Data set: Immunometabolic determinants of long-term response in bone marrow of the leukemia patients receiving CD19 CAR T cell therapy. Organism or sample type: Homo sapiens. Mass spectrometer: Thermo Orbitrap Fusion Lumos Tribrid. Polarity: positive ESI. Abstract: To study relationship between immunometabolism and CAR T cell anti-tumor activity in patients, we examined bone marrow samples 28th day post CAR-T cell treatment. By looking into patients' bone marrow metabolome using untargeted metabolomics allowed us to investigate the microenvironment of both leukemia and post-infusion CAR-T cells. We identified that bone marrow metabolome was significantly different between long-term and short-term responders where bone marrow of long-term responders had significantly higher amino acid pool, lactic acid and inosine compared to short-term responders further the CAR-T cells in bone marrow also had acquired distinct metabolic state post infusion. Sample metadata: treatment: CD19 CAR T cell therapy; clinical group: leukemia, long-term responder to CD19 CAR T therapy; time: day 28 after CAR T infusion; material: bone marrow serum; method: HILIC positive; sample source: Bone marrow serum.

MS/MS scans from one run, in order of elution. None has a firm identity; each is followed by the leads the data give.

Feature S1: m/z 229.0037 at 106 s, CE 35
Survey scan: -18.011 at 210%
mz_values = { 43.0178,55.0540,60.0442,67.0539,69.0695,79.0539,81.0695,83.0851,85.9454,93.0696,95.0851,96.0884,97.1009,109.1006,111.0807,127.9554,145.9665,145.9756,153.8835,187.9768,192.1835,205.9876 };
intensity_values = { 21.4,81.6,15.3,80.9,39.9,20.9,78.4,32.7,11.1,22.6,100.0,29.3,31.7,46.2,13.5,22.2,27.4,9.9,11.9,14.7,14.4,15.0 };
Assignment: Unknown.

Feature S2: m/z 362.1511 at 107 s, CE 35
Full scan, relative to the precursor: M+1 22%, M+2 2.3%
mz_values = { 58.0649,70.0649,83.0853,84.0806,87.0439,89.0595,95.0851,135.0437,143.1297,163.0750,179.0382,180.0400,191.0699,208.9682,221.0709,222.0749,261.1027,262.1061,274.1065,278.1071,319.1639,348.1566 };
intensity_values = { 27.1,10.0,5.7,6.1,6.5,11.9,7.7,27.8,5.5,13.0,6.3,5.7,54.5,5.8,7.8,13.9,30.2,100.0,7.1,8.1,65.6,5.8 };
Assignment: [M+H]+ of C18H20FN3O4; best candidate, uncertain: Levofloxacin, CC1COc2c(N3CCN(C)CC3)c(F)cc3c(=O)c(C(=O)O)cn1c23. Class: Quinolines and derivatives. Confidence 0.66.
Chance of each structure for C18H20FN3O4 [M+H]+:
Levofloxacin, CC1COc2c(N3CCN(C)CC3)c(F)cc3c(=O)c(C(=O)O)cn1c23: 0.66
none of these: 0.34
Annotated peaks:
278.1071: C17H13FN3+ (loss of CH8O4)
274.1065: C15H16NO4+ (loss of C3H5FN2)
262.1061: C14H16NO4+ (loss of C4H5FN2)
261.1027: C14H14FN2O2+ (loss of C4H7NO2)
222.0749: C11H12NO4+ (loss of C7H9FN2)
221.0709: C11H10FN2O2+ (loss of C7H11NO2)
135.0437: C8H7O2+
95.0851: C7H11+
87.0439: C4H7O2+
84.0806: C5H10N+
83.0853: C6H11+
70.0649: C4H8N+
58.0649: C3H8N+

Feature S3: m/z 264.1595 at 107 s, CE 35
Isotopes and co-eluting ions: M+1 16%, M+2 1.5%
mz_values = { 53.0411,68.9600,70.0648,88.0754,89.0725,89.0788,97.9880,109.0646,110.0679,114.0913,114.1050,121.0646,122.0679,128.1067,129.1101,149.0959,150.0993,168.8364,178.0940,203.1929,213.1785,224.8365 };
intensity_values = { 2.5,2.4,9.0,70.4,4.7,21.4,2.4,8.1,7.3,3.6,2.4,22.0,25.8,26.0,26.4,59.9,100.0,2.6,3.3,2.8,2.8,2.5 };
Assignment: Likely formula C15H21NO3 ([M+H]+, ion C15H22NO3+). Confidence 0.96.
Chance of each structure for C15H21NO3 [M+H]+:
1-(4-methoxyphenyl)-2-methyl-2-morpholin-4-ylpropan-1-one, COc1ccc(C(=O)C(C)(C)N2CCOCC2)cc1: 0.27
1-(3-methoxyphenyl)-2-methyl-2-morpholin-4-ylpropan-1-one, COc1cccc(C(=O)C(C)(C)N2CCOCC2)c1: 0.05
2-(4-methoxyphenyl)-2-methyl-1-morpholin-4-ylpropan-1-one, COc1ccc(C(C)(C)C(=O)N2CCOCC2)cc1: 0.04
none of these: 0.64
Annotated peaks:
149.0959: C10H13O+ (loss of C5H9NO2)
128.1067: C7H14NO+ (loss of C8H8O2)
121.0646: C8H9O+ (loss of C7H13NO2)
109.0646: C7H9O+ (loss of C8H13NO2)
88.0754: C4H10NO+ (loss of C11H12O2)
70.0648: C4H8N+ (loss of C11H14O3)

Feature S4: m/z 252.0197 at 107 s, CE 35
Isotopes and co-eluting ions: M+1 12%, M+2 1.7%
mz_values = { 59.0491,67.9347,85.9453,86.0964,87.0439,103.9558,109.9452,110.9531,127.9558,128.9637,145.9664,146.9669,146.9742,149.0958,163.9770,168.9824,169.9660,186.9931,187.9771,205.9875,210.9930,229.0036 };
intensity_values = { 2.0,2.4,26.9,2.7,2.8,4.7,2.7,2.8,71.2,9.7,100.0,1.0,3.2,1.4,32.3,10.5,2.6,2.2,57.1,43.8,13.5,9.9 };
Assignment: Likely inorganic or metal-containing ion. Confidence 0.80.

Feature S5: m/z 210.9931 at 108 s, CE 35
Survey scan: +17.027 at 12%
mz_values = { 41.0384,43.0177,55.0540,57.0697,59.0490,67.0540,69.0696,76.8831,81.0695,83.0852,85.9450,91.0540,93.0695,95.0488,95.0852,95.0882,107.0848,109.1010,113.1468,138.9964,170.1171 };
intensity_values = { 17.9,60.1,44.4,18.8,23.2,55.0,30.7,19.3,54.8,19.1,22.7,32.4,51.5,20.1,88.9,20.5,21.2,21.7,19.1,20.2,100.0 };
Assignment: Unknown.

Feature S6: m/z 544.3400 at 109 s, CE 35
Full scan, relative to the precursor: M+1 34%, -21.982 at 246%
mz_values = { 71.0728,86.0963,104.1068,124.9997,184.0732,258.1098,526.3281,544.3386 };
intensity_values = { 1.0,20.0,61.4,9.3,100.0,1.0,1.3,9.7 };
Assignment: A weak lead: LPC 20:4, C28H50NO7P, [M+H]+. Confidence 0.54.
Annotated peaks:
544.3386: C28H51NO7P+ (precursor)
184.0732: C5H15NO4P+
124.9997: C2H6O4P+
104.1068: C5H14NO+
86.0963: C5H12N+

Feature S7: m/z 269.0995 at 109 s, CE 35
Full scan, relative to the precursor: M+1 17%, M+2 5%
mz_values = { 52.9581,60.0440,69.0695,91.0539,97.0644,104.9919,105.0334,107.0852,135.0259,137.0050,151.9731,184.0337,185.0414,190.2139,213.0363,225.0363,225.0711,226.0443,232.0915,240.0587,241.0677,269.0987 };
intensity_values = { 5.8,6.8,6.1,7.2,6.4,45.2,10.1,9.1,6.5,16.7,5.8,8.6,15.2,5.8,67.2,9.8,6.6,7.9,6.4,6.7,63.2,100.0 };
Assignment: Likely 2,4-Diethyl-thioxanthen-9-one, CCc1cc(CC)c2sc3ccccc3c(=O)c2c1 or a close isomer (C17H16OS, [M+H]+). Confidence 0.90.
Chance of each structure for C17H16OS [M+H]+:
2,4-Diethyl-thioxanthen-9-one, CCc1cc(CC)c2sc3ccccc3c(=O)c2c1: 0.45
none of these: 0.55
Annotated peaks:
269.0987: C17H17OS+ (precursor)
241.0677: C15H13OS+ (loss of C2H4)
226.0443: C14H10OS+•
225.0363: C14H9OS+ (loss of C3H8)
213.0363: C13H9OS+ (loss of C4H8)
185.0414: C12H9S+ (loss of C5H8O)
184.0337: C12H8S+•
137.0050: C7H5OS+ (loss of C10H12)
135.0259: C8H7S+ (loss of C9H10O)
107.0852: C8H11+ (loss of C9H6OS)
105.0334: C7H5O+ (loss of C10H12S)
97.0644: C6H9O+ (loss of C11H8S)
91.0539: C7H7+ (loss of C10H10OS)
69.0695: C5H9+

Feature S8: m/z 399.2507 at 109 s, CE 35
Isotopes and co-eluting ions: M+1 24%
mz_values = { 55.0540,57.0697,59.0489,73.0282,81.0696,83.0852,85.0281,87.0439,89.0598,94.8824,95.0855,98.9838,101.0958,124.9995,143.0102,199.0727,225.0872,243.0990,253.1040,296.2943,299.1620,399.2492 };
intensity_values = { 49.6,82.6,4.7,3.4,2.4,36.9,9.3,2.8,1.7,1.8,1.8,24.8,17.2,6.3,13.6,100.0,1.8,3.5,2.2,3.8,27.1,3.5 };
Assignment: [M+H]+ of C18H39O7P; best candidate, uncertain: Tri(butoxyethyl)phosphate, CCCCOCCOP(=O)(OCCOCCCC)OCCOCCCC. Confidence 0.54.
Chance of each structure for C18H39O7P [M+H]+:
Tri(butoxyethyl)phosphate, CCCCOCCOP(=O)(OCCOCCCC)OCCOCCCC: 0.54
none of these: 0.46
Annotated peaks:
399.2492: C18H40O7P+ (precursor)
199.0727: C6H16O5P+
143.0102: C2H8O5P+
124.9995: C2H6O4P+
101.0958: C6H13O+
98.9838: H4O4P+
85.0281: C4H5O2+
83.0852: C6H11+
59.0489: C3H7O+
57.0697: C4H9+
55.0540: C4H7+

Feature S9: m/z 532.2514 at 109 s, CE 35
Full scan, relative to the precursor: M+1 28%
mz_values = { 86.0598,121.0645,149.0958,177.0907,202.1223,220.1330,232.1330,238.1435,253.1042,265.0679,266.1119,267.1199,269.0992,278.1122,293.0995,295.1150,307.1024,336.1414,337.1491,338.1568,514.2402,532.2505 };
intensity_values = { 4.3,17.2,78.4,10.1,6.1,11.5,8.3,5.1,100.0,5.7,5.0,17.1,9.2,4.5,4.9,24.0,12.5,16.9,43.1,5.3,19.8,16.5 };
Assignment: Tentative formulas, best first: C26H39NNaO9+ (97% of fragment height). Top candidate: [M+Na]+ of C26H39NO9. Under C26H39NNaO9+: peaks explained: 514.2402 C26H37NNaO8+, 338.1568 C15H25NNaO6+, 337.1491 C14H25O9+, 336.1414 C15H23NNaO6+, 295.1150 C13H20NaO6+, 293.0995 C13H18NaO6+, 269.0992 C11H18NaO6+, 267.1199 C12H20NaO5+, 265.0679 C11H14NaO6+, 253.1042 C11H18NaO5+, 238.1435 C13H20NO3+, 232.1330 C14H18NO2+, 220.1330 C13H18NO2+, 202.1223 C13H16NO+, 177.0907 C11H13O2+, 149.0958 C10H13O+, 121.0645 C8H9O+, 86.0598 C4H8NO+. Precursor loses H2O to 514.2402.

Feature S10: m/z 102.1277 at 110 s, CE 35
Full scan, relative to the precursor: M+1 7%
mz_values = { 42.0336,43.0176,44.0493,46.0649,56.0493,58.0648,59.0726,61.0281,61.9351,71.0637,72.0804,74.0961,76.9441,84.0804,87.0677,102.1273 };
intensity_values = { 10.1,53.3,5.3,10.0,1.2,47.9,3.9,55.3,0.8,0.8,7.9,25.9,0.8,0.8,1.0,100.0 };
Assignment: The ion is C6H16N+.

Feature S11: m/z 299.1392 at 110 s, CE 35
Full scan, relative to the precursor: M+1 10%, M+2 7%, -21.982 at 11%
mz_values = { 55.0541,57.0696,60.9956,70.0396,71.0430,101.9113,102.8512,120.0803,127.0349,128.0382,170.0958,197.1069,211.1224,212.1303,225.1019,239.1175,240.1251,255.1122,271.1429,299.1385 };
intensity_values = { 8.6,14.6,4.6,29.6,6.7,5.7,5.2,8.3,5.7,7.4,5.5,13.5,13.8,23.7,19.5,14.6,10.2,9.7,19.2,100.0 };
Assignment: Best ion formula, uncertain: C17H19N2O3+. This scan alone may not settle the call. Confidence 0.73.
Annotated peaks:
299.1385: C17H19N2O3+ (precursor)
271.1429: C16H19N2O2+ (loss of CO)
255.1122: C15H15N2O2+ (loss of C2H4O)
240.1251: C15H16N2O+•
239.1175: C15H15N2O+ (loss of C2H4O2)
225.1019: C14H13N2O+ (loss of C3H6O2)
212.1303: C14H16N2+•
211.1224: C14H15N2+ (loss of C3H4O3)
197.1069: C13H13N2+ (loss of C4H6O3)
170.0958: C12H12N+ (loss of C5H7NO3)
120.0803: C8H10N+ (loss of C9H9NO3)
57.0696: C4H9+
55.0541: C4H7+

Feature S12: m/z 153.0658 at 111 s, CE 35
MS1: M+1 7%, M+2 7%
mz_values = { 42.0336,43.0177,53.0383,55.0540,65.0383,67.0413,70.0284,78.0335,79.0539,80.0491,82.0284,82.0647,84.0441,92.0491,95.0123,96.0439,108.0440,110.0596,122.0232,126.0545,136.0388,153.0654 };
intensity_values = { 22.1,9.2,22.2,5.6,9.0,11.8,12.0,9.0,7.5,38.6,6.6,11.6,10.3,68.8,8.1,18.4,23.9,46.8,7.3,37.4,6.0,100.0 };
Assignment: [M+H]+ of C7H8N2O2; best candidate, uncertain: N1-Methyl-2-pyridone-5-carboxamide, Cn1cc(C(N)=O)ccc1=O. Confidence 0.58.
Chance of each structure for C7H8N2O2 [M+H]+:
N1-Methyl-2-pyridone-5-carboxamide, Cn1cc(C(N)=O)ccc1=O: 0.58
none of these: 0.42
Annotated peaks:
153.0654: C7H9N2O2+ (precursor)
136.0388: C7H6NO2+ (loss of NH3)
126.0545: C6H8NO2+ (loss of HCN)
122.0232: C6H4NO2+ (loss of CH5N)
110.0596: C6H8NO+ (loss of HNCO)
108.0440: C6H6NO+ (loss of CH3NO)
96.0439: C5H6NO+ (loss of C2H3NO)
95.0123: C5H3O2+ (loss of C2H6N2)
92.0491: C6H6N+ (loss of CH3NO2)
84.0441: C4H6NO+ (loss of C3H3NO)
82.0647: C5H8N+ (loss of C2HNO2)
82.0284: C4H4NO+ (loss of C3H5NO)
80.0491: C5H6N+ (loss of C2H3NO2)
79.0539: C6H7+ (loss of CH2N2O2)
78.0335: C5H4N+ (loss of C2H5NO2)
70.0284: C3H4NO+ (loss of C4H5NO)
65.0383: C5H5+ (loss of C2H4N2O2)
55.0540: C4H7+ (loss of C3H2N2O2)
53.0383: C4H5+ (loss of C3H4N2O2)
43.0177: C2H3O+ (loss of C5H6N2O)
42.0336: C2H4N+ (loss of C5H5NO2)

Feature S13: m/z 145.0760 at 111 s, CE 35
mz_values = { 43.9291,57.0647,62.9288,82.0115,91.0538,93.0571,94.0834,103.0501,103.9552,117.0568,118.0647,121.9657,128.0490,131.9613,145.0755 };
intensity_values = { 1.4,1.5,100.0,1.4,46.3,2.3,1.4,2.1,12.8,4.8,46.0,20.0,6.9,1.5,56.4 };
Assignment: Likely formula C9H8N2 ([M+H]+, ion C9H9N2+).

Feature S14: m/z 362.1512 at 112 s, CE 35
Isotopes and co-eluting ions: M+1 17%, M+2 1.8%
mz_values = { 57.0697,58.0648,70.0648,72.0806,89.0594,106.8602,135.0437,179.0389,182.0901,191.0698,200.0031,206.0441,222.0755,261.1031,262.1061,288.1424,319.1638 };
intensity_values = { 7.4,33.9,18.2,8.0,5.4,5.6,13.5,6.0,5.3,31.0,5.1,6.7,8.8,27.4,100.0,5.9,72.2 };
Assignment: [M+H]+ of C18H20FN3O4; best candidate, uncertain: Levofloxacin, CC1COc2c(N3CCN(C)CC3)c(F)cc3c(=O)c(C(=O)O)cn1c23. Confidence 0.55.
Chance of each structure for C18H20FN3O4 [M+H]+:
Levofloxacin, CC1COc2c(N3CCN(C)CC3)c(F)cc3c(=O)c(C(=O)O)cn1c23: 0.55
CC1COc2c(N3CCN(C)CC3)c(F)cn3c(=O)c(C(=O)O)cc1c23: 0.03
none of these: 0.42
Annotated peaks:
262.1061: C14H16NO4+ (loss of C4H5FN2)
261.1031: C14H14FN2O2+ (loss of C4H7NO2)
222.0755: C11H12NO4+ (loss of C7H9FN2)
206.0441: C10H8NO4+ (loss of C8H13FN2)
135.0437: C8H7O2+
72.0806: C4H10N+
70.0648: C4H8N+
58.0648: C3H8N+
57.0697: C4H9+

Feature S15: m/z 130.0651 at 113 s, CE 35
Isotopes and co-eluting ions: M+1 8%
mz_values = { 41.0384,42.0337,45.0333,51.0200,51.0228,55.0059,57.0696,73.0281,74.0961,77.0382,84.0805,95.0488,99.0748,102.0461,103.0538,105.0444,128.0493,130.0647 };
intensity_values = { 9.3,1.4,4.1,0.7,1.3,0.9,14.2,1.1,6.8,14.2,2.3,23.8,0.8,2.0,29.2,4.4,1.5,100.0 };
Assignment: The ion is C9H8N+.

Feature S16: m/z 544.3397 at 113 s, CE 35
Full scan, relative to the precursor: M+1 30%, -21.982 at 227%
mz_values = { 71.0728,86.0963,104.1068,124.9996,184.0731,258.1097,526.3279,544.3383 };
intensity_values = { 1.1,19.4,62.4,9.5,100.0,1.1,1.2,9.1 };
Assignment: A weak lead: LPC 20:4, C28H50NO7P, [M+H]+. Confidence 0.54.
Annotated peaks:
544.3383: C28H51NO7P+ (precursor)
184.0731: C5H15NO4P+
124.9996: C2H6O4P+
104.1068: C5H14NO+
86.0963: C5H12N+

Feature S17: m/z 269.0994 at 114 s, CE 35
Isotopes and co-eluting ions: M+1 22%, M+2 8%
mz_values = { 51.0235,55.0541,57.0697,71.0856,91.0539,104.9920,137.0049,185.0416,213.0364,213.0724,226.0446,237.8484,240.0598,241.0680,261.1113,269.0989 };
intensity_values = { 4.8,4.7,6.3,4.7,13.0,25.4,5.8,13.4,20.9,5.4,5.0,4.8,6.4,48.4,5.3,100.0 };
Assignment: Likely 2,4-Diethyl-thioxanthen-9-one, CCc1cc(CC)c2sc3ccccc3c(=O)c2c1 or a close isomer (C17H16OS, [M+H]+). Confidence 0.90.
Chance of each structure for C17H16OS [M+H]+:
2,4-Diethyl-thioxanthen-9-one, CCc1cc(CC)c2sc3ccccc3c(=O)c2c1: 0.45
none of these: 0.55
Annotated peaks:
269.0989: C17H17OS+ (precursor)
241.0680: C15H13OS+ (loss of C2H4)
240.0598: C15H12OS+•
226.0446: C14H10OS+•
213.0724: C14H13S+ (loss of C3H4O)
213.0364: C13H9OS+ (loss of C4H8)
185.0416: C12H9S+ (loss of C5H8O)
137.0049: C7H5OS+ (loss of C10H12)
91.0539: C7H7+ (loss of C10H10OS)
71.0856: C5H11+ (loss of C12H6OS)
57.0697: C4H9+
55.0541: C4H7+
51.0235: C4H3+

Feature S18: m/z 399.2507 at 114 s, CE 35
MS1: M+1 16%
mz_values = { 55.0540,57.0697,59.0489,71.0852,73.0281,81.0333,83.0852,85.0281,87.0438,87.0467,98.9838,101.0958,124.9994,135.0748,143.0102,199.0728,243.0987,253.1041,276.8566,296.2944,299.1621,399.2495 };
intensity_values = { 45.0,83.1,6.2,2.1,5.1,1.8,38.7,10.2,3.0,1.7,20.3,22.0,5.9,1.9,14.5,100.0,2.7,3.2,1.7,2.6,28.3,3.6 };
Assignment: [M+H]+ of C18H39O7P; best candidate, uncertain: Tri(butoxyethyl)phosphate, CCCCOCCOP(=O)(OCCOCCCC)OCCOCCCC. Confidence 0.54.
Chance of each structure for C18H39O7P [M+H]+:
Tri(butoxyethyl)phosphate, CCCCOCCOP(=O)(OCCOCCCC)OCCOCCCC: 0.54
none of these: 0.46
Annotated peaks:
399.2495: C18H40O7P+ (precursor)
199.0728: C6H16O5P+
143.0102: C2H8O5P+
124.9994: C2H6O4P+
101.0958: C6H13O+
98.9838: H4O4P+
85.0281: C4H5O2+
83.0852: C6H11+
73.0281: C3H5O2+
59.0489: C3H7O+
57.0697: C4H9+
55.0540: C4H7+

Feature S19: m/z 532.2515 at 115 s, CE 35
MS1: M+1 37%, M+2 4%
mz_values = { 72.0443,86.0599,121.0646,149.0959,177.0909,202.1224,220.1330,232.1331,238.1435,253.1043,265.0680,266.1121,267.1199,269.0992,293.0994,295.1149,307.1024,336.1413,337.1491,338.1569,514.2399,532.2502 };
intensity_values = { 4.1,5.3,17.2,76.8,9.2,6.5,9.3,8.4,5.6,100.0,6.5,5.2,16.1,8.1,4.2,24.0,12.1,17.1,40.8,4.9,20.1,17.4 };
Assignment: Tentative formulas, best first: C26H39NNaO9+ (96% of fragment height). Top candidate: [M+Na]+ of C26H39NO9. Under C26H39NNaO9+: assigned ions: 514.2399 C26H37NNaO8+, 338.1569 C15H25NNaO6+, 337.1491 C14H25O9+, 336.1413 C15H23NNaO6+, 295.1149 C13H20NaO6+, 293.0994 C13H18NaO6+, 269.0992 C11H18NaO6+, 267.1199 C12H20NaO5+, 265.0680 C11H14NaO6+, 253.1043 C11H18NaO5+, 238.1435 C13H20NO3+, 232.1331 C14H18NO2+, 220.1330 C13H18NO2+, 202.1224 C13H16NO+, 177.0909 C11H13O2+, 149.0959 C10H13O+, 121.0646 C8H9O+, 86.0599 C4H8NO+, 72.0443 C3H6NO+. Precursor loses H2O to 514.2399.

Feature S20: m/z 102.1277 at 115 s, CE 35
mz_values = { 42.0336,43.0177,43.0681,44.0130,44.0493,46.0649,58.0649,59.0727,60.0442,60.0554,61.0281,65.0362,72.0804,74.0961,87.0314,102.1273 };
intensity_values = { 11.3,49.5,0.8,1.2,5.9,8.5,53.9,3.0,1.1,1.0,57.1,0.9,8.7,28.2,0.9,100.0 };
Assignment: The ion is C6H16N+.

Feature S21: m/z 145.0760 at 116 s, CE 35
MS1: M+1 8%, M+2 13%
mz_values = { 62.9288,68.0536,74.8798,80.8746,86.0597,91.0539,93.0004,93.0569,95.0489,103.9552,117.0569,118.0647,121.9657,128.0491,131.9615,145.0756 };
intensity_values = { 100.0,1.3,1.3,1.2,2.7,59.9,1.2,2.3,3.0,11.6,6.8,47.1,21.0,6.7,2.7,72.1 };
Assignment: Likely formula C9H8N2 ([M+H]+, ion C9H9N2+).

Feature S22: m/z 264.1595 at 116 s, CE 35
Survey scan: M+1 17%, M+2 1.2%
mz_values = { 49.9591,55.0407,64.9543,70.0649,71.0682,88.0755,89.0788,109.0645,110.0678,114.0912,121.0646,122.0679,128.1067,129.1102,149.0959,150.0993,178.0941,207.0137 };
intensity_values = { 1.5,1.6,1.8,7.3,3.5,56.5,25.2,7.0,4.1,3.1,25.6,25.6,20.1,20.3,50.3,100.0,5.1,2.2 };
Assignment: Likely formula C15H21NO3 ([M+H]+, ion C15H22NO3+). Much of the strong signal is not assigned to this ion.
